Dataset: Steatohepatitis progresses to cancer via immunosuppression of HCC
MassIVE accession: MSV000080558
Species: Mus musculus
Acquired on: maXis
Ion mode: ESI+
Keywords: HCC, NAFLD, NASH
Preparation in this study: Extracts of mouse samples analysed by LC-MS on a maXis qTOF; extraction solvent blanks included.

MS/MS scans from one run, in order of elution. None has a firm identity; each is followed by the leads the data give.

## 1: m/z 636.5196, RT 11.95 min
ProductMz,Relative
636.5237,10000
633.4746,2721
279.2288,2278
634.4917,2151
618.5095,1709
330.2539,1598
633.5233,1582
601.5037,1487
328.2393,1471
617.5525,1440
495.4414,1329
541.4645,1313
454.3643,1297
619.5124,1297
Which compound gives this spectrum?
Best ion formula, uncertain: C38H70NO6+.

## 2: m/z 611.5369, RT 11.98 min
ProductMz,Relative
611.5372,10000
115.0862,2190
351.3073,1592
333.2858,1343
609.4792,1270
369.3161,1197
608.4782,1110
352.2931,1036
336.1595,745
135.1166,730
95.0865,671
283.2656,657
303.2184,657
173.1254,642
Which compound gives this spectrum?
Composition C36H71N2O5+; not identified further. This scan alone may not settle the call.

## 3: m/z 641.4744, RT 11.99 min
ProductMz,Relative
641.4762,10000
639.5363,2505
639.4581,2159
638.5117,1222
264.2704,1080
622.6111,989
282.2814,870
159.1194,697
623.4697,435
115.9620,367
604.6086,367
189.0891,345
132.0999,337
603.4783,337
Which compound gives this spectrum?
Best ion formula, uncertain: C40H65O6+. This scan alone may not settle the call.

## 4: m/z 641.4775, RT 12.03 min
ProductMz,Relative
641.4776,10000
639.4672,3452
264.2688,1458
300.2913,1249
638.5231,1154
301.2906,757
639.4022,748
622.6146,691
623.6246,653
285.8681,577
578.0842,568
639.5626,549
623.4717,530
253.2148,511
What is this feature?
Best ion formula, uncertain: C40H65O6+.

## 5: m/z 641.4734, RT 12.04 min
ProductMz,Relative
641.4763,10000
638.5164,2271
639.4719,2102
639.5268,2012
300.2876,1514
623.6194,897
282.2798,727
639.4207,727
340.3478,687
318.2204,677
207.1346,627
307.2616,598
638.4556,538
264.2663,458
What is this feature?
Best ion formula, uncertain: C40H65O6+. This scan alone may not settle the call.

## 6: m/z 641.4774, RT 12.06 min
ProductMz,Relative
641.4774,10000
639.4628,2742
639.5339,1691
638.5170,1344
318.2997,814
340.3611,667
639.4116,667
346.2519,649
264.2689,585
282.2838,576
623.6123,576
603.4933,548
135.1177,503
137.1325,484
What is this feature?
Best ion formula, uncertain: C40H65O6+. This scan alone may not settle the call.

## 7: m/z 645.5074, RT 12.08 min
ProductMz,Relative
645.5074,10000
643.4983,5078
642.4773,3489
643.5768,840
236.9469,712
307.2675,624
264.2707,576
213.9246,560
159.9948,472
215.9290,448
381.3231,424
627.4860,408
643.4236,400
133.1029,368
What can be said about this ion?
Best ion formula, uncertain: C40H69O6+. This scan alone may not settle the call.

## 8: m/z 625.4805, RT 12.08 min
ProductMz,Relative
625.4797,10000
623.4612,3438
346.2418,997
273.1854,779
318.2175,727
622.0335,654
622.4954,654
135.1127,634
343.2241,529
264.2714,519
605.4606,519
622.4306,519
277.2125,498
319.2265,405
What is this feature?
Best ion formula, uncertain: C40H65O5+. This scan alone may not settle the call.

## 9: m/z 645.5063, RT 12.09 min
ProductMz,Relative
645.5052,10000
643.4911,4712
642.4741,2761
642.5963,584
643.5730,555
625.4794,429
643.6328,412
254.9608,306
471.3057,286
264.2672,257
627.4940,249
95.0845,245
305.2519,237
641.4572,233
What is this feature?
Best ion formula, uncertain: C40H69O6+. This scan alone may not settle the call.

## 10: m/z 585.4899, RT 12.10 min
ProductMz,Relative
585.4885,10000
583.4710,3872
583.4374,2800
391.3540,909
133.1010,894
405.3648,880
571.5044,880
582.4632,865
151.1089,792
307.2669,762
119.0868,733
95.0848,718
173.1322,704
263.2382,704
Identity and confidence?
Best ion formula, uncertain: C38H65O4+. This scan alone may not settle the call.

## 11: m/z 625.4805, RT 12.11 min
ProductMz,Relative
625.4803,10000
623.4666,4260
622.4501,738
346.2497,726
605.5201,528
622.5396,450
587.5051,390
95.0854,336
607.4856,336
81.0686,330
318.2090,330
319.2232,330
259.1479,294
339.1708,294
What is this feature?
Best ion formula, uncertain: C40H65O5+. This scan alone may not settle the call.

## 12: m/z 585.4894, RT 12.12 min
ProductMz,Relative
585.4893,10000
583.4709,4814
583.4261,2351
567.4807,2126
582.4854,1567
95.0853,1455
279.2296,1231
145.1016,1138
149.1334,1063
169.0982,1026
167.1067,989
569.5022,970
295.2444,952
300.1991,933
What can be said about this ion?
Best ion formula, uncertain: C38H65O4+.

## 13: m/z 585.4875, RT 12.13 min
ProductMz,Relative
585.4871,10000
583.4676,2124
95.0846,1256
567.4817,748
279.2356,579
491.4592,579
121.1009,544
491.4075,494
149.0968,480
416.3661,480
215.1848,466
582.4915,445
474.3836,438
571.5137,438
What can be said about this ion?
Best ion formula, uncertain: C38H65O4+. This scan alone may not settle the call.

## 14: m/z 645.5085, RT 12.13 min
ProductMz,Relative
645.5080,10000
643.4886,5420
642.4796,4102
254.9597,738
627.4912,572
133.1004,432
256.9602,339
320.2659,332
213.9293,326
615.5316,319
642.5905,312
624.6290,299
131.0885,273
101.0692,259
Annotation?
Best ion formula, uncertain: C40H69O6+. This scan alone may not settle the call.

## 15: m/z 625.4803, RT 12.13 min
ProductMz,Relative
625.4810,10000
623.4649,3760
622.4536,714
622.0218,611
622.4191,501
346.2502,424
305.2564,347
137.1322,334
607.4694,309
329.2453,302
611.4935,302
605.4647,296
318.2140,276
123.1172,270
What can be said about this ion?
Best ion formula, uncertain: C40H65O5+. This scan alone may not settle the call.
